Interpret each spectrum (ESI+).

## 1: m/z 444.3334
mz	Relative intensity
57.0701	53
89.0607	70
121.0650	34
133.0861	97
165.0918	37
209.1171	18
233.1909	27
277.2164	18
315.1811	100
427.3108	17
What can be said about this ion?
[M+NH4]+ of C24H42O6, probably CC(C)(C)CC(C)(C)c1ccc(OCCOCCOCCOCCOCCO)cc1. Likely class: Benzene and substituted derivatives. Confidence 0.77. Elutes at 16.5 min.
Peaks: 57.0701 C4H9+ (*C(C)(C)C); 121.0650 C8H9O+; 165.0918 C10H13O2+; 209.1171 C12H17O3+; 233.1909 C16H25O+ (*CCOc1ccc(C(C)(C)CC(C)(C)C)cc1); 315.1811 C16H27O6+ (*c1ccc(OCCOCCOCCOCCOCCO)cc1)
Possible structures for C24H42O6 [M+NH4]+ (probability): CC(C)(C)CC(C)(C)c1ccc(OCCOCCOCCOCCOCCO)cc1: 0.77; something else: 0.23

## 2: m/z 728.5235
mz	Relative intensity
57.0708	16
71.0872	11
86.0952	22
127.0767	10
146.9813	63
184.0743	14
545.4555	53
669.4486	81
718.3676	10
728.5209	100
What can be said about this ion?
Best ion formula, uncertain: C38H76NNaO8P+. Confidence 0.86. Elutes at 16.5 min.
Peaks: 57.0708 C4H9+; 146.9813 C2H5NaO4P+; 669.4486 C35H67NaO8P+ (loss of C3H9N); 728.5209 precursor

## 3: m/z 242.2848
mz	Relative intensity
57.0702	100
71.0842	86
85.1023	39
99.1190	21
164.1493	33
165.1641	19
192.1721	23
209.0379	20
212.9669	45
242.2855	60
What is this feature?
Ion formula C16H36N+; adduct and structure open. Elutes at 16.0 min.

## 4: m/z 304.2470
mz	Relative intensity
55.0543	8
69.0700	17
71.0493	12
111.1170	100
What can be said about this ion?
[M+NH4]+ of C16H30O4, probably 2,2,4-Trimethyl-1,3-pentadienol diisobutyrate, CC(C)C(=O)OCC(C)(C)C(OC(=O)C(C)C)C(C)C. Likely class: Carboxylic acids and derivatives. Confidence 0.86. Elutes at 16.4 min.
Peaks: 55.0543 C4H7+; 69.0700 C5H9+; 71.0493 C4H7O+ (*C(=O)C(C)C); 111.1170 C8H15+
Possible structures for C16H30O4 [M+NH4]+ (probability): 2,2,4-Trimethyl-1,3-pentadienol diisobutyrate, CC(C)C(=O)OCC(C)(C)C(OC(=O)C(C)C)C(C)C: 0.86; (3-butanoyloxy-2,2,4-trimethylpentyl) butanoate, CCCC(=O)OCC(C)(C)C(OC(=O)CCC)C(C)C: 0.04; something else: 0.10

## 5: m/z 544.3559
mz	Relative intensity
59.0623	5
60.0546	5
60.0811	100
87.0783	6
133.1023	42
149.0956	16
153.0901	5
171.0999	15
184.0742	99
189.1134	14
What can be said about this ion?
No annotation. Elutes at 17.1 min.

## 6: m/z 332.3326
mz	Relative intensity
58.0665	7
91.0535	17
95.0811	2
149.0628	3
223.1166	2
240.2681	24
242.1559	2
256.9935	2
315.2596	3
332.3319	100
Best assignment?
Likely Benzyl-dimethyl-tetradecylammonium, CCCCCCCCCCCCCC[N+](C)(C)Cc1ccccc1 or a close isomer (C23H42N, [M]+). A better scan would help confirm this. Confidence 0.85. Elutes at 16.9 min.
Peaks: 91.0535 C7H7+; 240.2681 C16H34N+ (loss of C7H8); 332.3319 precursor
Possible structures for C23H42N [M]+ (probability): Benzyl-dimethyl-tetradecylammonium, CCCCCCCCCCCCCC[N+](C)(C)Cc1ccccc1: 0.85; something else: 0.15

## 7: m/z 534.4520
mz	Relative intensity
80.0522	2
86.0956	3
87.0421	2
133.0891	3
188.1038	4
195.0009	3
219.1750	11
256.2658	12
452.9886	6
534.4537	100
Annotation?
Unknown. Elutes at 16.2 min.

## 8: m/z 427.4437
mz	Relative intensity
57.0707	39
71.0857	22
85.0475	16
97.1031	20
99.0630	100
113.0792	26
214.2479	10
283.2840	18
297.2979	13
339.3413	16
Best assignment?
Unassigned. Elutes at 17.1 min.

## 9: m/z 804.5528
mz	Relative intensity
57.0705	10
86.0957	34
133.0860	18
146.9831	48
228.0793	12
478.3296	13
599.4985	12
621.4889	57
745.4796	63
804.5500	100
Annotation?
C44H80NNaO8P+; most likely C44H80NO8P as [M+Na]+. No structure assigned. Likely class: Glycerophospholipids. Confidence 0.88. Elutes at 16.1 min.
Peaks: 57.0705 C4H9+; 86.0957 C5H12N+; 745.4796 C41H71NaO8P+ (loss of C3H9N); 804.5500 precursor

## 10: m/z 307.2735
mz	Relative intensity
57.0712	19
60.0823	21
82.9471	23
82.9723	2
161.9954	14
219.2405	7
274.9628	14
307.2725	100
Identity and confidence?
Ion formula C17H36N2NaO+; adduct and structure open. This ion alone may not settle the call. Elutes at 17.0 min.

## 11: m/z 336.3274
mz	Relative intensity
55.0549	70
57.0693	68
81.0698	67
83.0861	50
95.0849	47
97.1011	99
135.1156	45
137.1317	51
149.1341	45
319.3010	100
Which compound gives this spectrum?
A weak lead: FA 22:2 amide, C22H41NO, [M+H]+. Confidence 0.56. Elutes at 16.9 min.
Peaks: 55.0549 C4H7+; 57.0693 C4H9+; 81.0698 C6H9+; 83.0861 C6H11+; 95.0849 C7H11+; 97.1011 C7H13+; 319.3010 C22H39O+ (loss of NH3)

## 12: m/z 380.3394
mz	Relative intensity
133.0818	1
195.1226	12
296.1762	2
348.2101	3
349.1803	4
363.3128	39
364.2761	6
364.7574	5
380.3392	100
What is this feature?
Likely 3,6,9,12-Tetraoxatetracosan-1-ol, CCCCCCCCCCCCOCCOCCOCCOCCO or a close isomer (C20H42O5, [M+NH4]+). Confidence 0.76. Elutes at 17.2 min.
Peaks: 195.1226 C8H19O5+; 363.3128 C20H43O5+ (loss of NH3); 380.3392 precursor
Possible structures for C20H42O5 [M+NH4]+ (probability): 3,6,9,12-Tetraoxatetracosan-1-ol, CCCCCCCCCCCCOCCOCCOCCOCCO: 0.76; something else: 0.24

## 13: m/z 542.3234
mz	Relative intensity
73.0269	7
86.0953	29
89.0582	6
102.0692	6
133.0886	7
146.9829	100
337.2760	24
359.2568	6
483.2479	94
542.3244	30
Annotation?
C26H50NNaO7P+; most likely C26H50NO7P as [M+Na]+. No structure assigned. Confidence 0.91. Elutes at 17.1 min.
Peaks: 146.9829 C2H5NaO4P+; 337.2760 C21H37O3+; 483.2479 C23H41NaO7P+ (loss of C3H9N); 542.3244 precursor

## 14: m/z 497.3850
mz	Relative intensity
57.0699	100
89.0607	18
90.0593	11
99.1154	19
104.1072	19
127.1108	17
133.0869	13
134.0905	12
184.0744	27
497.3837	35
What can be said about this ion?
Not annotated. Elutes at 16.3 min.

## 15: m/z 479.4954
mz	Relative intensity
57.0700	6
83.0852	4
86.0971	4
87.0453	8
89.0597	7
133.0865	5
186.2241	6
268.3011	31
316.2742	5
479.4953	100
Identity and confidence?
Unassigned. Elutes at 16.1 min.

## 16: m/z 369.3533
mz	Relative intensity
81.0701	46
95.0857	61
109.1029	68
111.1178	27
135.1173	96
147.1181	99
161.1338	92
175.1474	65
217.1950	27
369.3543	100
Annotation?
[M+H-2H2O]+ of C27H48O2; a weak lead is 5-beta-cholestan-3-beta,6-beta-diol, CC(C)CCCC(C)C1CCC2C3CC(O)C4CC(O)CCC4(C)C3CCC12C or something close to it. Likely class: Steroids and steroid derivatives. Confidence 0.65. Elutes at 17.1 min.
Peaks: 81.0701 C6H9+; 95.0857 C7H11+; 111.1178 C8H15+; 135.1173 C10H15+; 147.1181 C11H15+; 161.1338 C12H17+; 217.1950 C16H25+; 369.3543 precursor
Possible structures (probability): Cholesterol, CC(C)CCCC(C)C1CCC2C3CC=C4CC(O)CCC4(C)C3CCC12C as [M+H-H2O]+: 0.30; 5-beta-cholestan-3-beta,6-beta-diol, CC(C)CCCC(C)C1CCC2C3CC(O)C4CC(O)CCC4(C)C3CCC12C as [M+H-2H2O]+: 0.05; something else: 0.65

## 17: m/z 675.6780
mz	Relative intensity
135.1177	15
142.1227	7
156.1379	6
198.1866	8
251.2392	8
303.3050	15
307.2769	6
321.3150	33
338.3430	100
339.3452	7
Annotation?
Best ion formula, uncertain: C44H87N2O2+. Confidence 0.55. Elutes at 17.0 min.
Peaks: 135.1177 C10H15+; 142.1227 C8H16NO+; 156.1379 C9H18NO+; 198.1866 C12H24NO+; 303.3050 C22H39+; 321.3150 C22H41O+; 338.3430 C22H44NO+

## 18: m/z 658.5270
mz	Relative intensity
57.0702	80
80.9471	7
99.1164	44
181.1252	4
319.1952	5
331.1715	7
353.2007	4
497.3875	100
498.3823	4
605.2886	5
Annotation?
[M+NH4]+ of C37H68O8; a weak lead is CCCCC(CC)C(=O)OCC(COC(=O)C(CC)CCCC)(COC(=O)C(CC)CCCC)COC(=O)C(CC)CCCC or something close to it. Confidence 0.51. Elutes at 16.7 min.
Peaks: 57.0702 C4H9+; 99.1164 C7H15+; 497.3875 C29H53O6+
Possible structures for C37H68O8 [M+NH4]+ (probability): CCCCC(CC)C(=O)OCC(COC(=O)C(CC)CCCC)(COC(=O)C(CC)CCCC)COC(=O)C(CC)CCCC: 0.25; CCCC(CCC)C(=O)OCC(COC(=O)C(CCC)CCC)(COC(=O)C(CCC)CCC)COC(=O)C(CCC)CCC: 0.13; CC(C)C(C(=O)OCC(COC(=O)C(C(C)C)C(C)C)(COC(=O)C(C(C)C)C(C)C)COC(=O)C(C(C)C)C(C)C)C(C)C: 0.05; [3-octanoyloxy-2,2-bis(octanoyloxymethyl)propyl] octanoate, CCCCCCCC(=O)OCC(COC(=O)CCCCCCC)(COC(=O)CCCCCCC)COC(=O)CCCCCCC: 0.04; something else: 0.53

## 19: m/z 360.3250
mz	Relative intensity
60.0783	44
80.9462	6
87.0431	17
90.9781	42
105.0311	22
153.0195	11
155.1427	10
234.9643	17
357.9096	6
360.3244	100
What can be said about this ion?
Ion formula C22H43NNaO+; adduct and structure open. This ion alone may not settle the call. Elutes at 16.9 min.

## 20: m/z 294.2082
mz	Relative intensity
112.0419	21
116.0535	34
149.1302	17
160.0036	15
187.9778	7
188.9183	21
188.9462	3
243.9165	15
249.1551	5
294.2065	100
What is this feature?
Best ion formula, uncertain: C17H28NO3+. A better scan would help confirm this. Elutes at 16.2 min.

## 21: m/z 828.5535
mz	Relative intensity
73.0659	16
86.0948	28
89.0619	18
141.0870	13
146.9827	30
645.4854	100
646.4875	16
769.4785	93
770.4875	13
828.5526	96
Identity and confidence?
C46H80NNaO8P+; most likely C46H80NO8P as [M+Na]+. No structure assigned. Likely class: Glycerophospholipids. Confidence 0.83. Elutes at 16.1 min.
Peaks: 73.0659 C4H9O+; 146.9827 C2H5NaO4P+; 769.4785 C43H71NaO8P+ (loss of C3H9N); 770.4875 C43H72NaO8P+•; 828.5526 precursor

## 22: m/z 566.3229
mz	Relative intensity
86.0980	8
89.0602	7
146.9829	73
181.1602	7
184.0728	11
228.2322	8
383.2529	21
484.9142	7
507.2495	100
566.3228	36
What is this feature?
Probably LPC 20:4, C28H50NO7P, as [M+Na]+. Confidence 0.75. Elutes at 17.1 min.
Peaks: 146.9829 C2H5NaO4P+; 228.2322 C14H30NO+; 507.2495 C25H41NaO7P+ (loss of C3H9N); 566.3228 precursor

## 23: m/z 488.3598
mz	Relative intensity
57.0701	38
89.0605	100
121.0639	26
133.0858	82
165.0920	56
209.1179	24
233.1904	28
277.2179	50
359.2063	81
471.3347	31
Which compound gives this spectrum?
[M+NH4]+ of C26H46O7, probably CC(C)(C)CC(C)(C)c1ccc(OCCOCCOCCOCCOCCOCCO)cc1. Likely class: Benzene and substituted derivatives. Confidence 0.78. Elutes at 16.5 min.
Peaks: 57.0701 C4H9+ (*C(C)(C)C); 165.0920 C10H13O2+; 209.1179 C12H17O3+; 233.1904 C16H25O+ (*CCOc1ccc(C(C)(C)CC(C)(C)C)cc1); 359.2063 C18H31O7+ (*c1ccc(OCCOCCOCCOCCOCCOCCO)cc1); 471.3347 C26H47O7+ (loss of NH3)
Possible structures for C26H46O7 [M+NH4]+ (probability): CC(C)(C)CC(C)(C)c1ccc(OCCOCCOCCOCCOCCOCCO)cc1: 0.78; something else: 0.22

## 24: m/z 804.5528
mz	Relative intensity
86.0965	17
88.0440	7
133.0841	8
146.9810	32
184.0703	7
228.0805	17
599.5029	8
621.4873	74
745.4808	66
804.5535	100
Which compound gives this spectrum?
C44H80NNaO8P+; most likely C44H80NO8P as [M+Na]+. No structure assigned. Likely class: Glycerophospholipids. Confidence 0.90. Elutes at 16.6 min.
Peaks: 86.0965 C5H12N+; 228.0805 C17H10N+; 745.4808 C41H71NaO8P+ (loss of C3H9N); 804.5535 precursor

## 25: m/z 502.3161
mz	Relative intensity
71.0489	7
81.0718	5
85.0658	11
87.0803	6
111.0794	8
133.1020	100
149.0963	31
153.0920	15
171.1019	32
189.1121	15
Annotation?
[M+NH4]+ of C29H40O6, probably CCCc1ccc(C2OC(C(O)CO)C3OC(c4ccc(CCC)cc4)OC(CCC)C3O2)cc1. Likely class: Benzene and substituted derivatives. Confidence 0.79. Elutes at 17.1 min.
Peaks: 71.0489 C4H7O+; 85.0658 C5H9O+; 87.0803 C5H11O+; 133.1020 C10H13+; 149.0963 C10H13O+; 153.0920 C9H13O2+; 171.1019 C9H15O3+; 189.1121 C9H17O4+
Possible structures for C29H40O6 [M+NH4]+ (probability): CCCc1ccc(C2OC(C(O)CO)C3OC(c4ccc(CCC)cc4)OC(CCC)C3O2)cc1: 0.79; something else: 0.21

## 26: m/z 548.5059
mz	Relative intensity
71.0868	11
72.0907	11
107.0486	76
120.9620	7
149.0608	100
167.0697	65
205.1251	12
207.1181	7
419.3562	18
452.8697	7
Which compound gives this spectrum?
[M+NH4]+ of C35H62O3; a weak lead is Irganox 1076, CCCCCCCCCCCCCCCCCCOC(=O)CCc1cc(C(C)(C)C)c(O)c(C(C)(C)C)c1 or something close to it. Likely class: Fatty Acyls. Confidence 0.66. Elutes at 16.7 min.
Peaks: 107.0486 C7H7O+; 149.0608 C9H9O2+; 167.0697 C9H11O3+
Possible structures for C35H62O3 [M+NH4]+ (probability): Irganox 1076, CCCCCCCCCCCCCCCCCCOC(=O)CCc1cc(C(C)(C)C)c(O)c(C(C)(C)C)c1: 0.66; something else: 0.34

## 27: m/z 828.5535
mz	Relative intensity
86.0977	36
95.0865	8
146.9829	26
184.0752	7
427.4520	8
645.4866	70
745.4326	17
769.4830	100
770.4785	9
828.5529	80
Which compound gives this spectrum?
C46H80NNaO8P+; most likely C46H80NO8P as [M+Na]+. No structure assigned. Likely class: Glycerophospholipids. Confidence 0.82. Elutes at 17.2 min.
Peaks: 95.0865 C7H11+; 146.9829 C2H5NaO4P+; 184.0752 C12H10NO+; 427.4520 C28H59O2+; 769.4830 C43H71NaO8P+ (loss of C3H9N); 770.4785 C42H70NNaO8P+ (loss of C4H10); 828.5529 precursor

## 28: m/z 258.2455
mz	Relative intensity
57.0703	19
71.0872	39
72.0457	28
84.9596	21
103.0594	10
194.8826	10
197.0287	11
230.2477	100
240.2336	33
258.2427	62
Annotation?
Mass differences fit H2O to 240.2336. Elutes at 16.5 min.

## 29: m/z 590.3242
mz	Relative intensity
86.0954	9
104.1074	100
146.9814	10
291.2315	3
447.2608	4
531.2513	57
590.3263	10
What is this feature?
A weak lead: LPC 22:6, C30H50NO7P, [M+Na]+. Confidence 0.62. Elutes at 17.2 min.
Peaks: 104.1074 C5H14NO+; 146.9814 C2H5NaO4P+; 531.2513 C27H41NaO7P+ (loss of C3H9N); 590.3263 precursor

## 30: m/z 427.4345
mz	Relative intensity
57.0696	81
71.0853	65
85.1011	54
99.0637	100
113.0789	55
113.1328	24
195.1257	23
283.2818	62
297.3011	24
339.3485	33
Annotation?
Best ion formula, uncertain: C28H59S+. Much of the strong signal is not assigned to this ion. Elutes at 16.0 min.

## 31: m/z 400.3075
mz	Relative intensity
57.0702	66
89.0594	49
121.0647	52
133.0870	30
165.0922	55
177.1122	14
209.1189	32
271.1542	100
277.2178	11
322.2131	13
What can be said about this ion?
[M+NH4]+ of C22H38O5, probably Triton X-45(n=4), CC(C)(C)CC(C)(C)c1ccc(OCCOCCOCCOCCO)cc1. Likely class: Benzene and substituted derivatives. Confidence 0.78. Elutes at 16.5 min.
Peaks: 57.0702 C4H9+ (*C(C)(C)C); 121.0647 C8H9O+; 165.0922 C10H13O2+; 271.1542 C14H23O5+ (*c1ccc(OCCOCCOCCOCCO)cc1); 322.2131 C19H30O4+•
Possible structures for C22H38O5 [M+NH4]+ (probability): Triton X-45(n=4), CC(C)(C)CC(C)(C)c1ccc(OCCOCCOCCOCCO)cc1: 0.78; something else: 0.22

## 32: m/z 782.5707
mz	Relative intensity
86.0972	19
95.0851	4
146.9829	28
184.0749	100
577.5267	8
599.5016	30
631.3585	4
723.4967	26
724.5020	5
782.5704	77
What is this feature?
Ion formula C42H82NNaO8P+; adduct and structure open. Confidence 0.97. Elutes at 16.1 min.
Peaks: 86.0972 C5H12N+; 95.0851 C7H11+; 146.9829 C2H5NaO4P+; 723.4967 C39H73NaO8P+ (loss of C3H9N); 782.5704 precursor

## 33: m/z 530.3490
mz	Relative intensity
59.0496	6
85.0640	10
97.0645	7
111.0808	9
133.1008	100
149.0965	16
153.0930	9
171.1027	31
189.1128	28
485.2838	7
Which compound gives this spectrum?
C31H48NO6+; most likely C31H44O6 as [M+NH4]+. No structure assigned. Confidence 0.72. Elutes at 17.1 min.
Peaks: 59.0496 C3H7O+; 85.0640 C5H9O+; 97.0645 C6H9O+; 111.0808 C7H11O+; 133.1008 C10H13+; 149.0965 C10H13O+; 171.1027 C9H15O3+; 189.1128 C9H17O4+

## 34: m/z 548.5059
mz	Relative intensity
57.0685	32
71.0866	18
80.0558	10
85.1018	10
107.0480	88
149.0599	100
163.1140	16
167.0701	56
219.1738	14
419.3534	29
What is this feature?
[M+NH4]+ of C35H62O3; a weak lead is Irganox 1076, CCCCCCCCCCCCCCCCCCOC(=O)CCc1cc(C(C)(C)C)c(O)c(C(C)(C)C)c1 or something close to it. Likely class: Fatty Acyls. Confidence 0.67. Elutes at 16.1 min.
Peaks: 71.0866 C5H11+; 85.1018 C6H13+; 149.0599 C9H9O2+; 167.0701 C9H11O3+; 219.1738 C15H23O+; 419.3534 C27H47O3+
Possible structures for C35H62O3 [M+NH4]+ (probability): Irganox 1076, CCCCCCCCCCCCCCCCCCOC(=O)CCc1cc(C(C)(C)C)c(O)c(C(C)(C)C)c1: 0.67; something else: 0.33

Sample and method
Species: Mus musculus
Acquired on: 6545 Q-TOF LC/MS
Study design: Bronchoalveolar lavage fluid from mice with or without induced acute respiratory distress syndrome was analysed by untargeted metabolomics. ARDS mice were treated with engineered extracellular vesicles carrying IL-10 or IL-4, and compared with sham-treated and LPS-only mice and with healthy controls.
Health: ARDS (acute respiratory distress syndrome)
Latitude and longitude as deposited: 40.00 N, 83.02 W
Treatment: IL-4 engineered extracellular vesicles
Extract: chloroform-methanol-water (1:3:1)
Material: bronchoalveolar lavage fluid
Dataset: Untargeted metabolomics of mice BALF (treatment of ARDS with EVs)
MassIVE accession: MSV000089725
